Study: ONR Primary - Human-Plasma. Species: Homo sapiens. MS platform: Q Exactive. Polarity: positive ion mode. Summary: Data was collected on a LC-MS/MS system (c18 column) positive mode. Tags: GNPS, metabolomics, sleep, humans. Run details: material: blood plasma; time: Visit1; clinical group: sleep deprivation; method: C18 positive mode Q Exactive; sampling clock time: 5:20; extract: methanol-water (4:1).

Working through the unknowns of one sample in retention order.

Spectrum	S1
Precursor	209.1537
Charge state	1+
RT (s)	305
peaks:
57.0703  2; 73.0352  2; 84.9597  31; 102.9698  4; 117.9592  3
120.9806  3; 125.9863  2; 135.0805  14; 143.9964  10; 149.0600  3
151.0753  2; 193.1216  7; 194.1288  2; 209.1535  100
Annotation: Best ion formula, uncertain: C13H21O2+. This scan alone may not settle the call.

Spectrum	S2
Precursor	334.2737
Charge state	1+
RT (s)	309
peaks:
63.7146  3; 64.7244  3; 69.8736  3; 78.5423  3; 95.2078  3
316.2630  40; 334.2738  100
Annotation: The ion is C21H36NO2+. This scan alone may not settle the call. (p = 0.97).
Peak formulas, by exact mass: 334.2738 = C21H36NO2+ precursor | 316.2630 = C21H34NO+

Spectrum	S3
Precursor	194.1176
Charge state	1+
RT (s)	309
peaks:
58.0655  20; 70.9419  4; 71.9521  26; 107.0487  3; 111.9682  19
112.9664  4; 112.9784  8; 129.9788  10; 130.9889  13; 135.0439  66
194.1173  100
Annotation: C11H16NO2+; most likely C11H16NO2 as [M]+. No structure assigned. (p = 0.81).
Peak formulas, by exact mass: 194.1173 = C11H16NO2+ precursor | 135.0439 = C8H7O2+ | 107.0487 = C7H7O+ | 58.0655 = C3H8N+
Candidates for C11H16NO2 [M]+, with the chance of each: (4-carboxyphenyl)methyl-trimethylazanium, C[N+](C)(C)Cc1ccc(C(=O)O)cc1: 0.48 | (3-carboxyphenyl)methyl-trimethylazanium, C[N+](C)(C)Cc1cccc(C(=O)O)c1: 0.03 | not listed: 0.49

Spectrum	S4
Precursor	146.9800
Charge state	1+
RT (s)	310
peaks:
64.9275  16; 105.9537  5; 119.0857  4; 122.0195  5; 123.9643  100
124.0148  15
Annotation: Likely inorganic or metal-containing ion. This scan alone may not settle the call. (p = 0.76)

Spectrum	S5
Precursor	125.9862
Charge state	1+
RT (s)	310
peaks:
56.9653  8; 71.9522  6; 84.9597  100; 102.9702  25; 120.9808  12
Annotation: Probably not a sample metabolite as such: calcium adduct ion, CaC3H4NO2+. (p = 0.65)

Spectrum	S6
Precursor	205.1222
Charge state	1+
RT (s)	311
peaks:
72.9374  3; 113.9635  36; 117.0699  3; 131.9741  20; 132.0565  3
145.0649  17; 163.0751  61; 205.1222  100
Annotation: Best ion formula, uncertain: C13H17O2+. (p = 0.59).
Peak formulas, by exact mass: 205.1222 = C13H17O2+ precursor | 163.0751 = C10H11O2+ | 145.0649 = C10H9O+ | 117.0699 = C9H9+

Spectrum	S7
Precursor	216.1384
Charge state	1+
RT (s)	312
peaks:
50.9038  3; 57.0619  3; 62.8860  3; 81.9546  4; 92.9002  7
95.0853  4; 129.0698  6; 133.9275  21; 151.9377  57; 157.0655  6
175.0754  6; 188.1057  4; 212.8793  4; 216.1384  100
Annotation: Likely inorganic or metal-containing ion. This scan alone may not settle the call. (p = 0.78)

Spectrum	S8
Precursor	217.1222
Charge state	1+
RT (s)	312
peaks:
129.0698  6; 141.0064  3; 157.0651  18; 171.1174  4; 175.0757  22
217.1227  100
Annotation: C14H17O2+; most likely C14H16O2 as [M+H]+. No structure assigned. (p = 0.77).
Peak formulas, by exact mass: 217.1227 = C14H17O2+ precursor | 175.0757 = C11H11O2+ | 171.1174 = C13H15+ | 157.0651 = C11H9O+ | 129.0698 = C10H9+
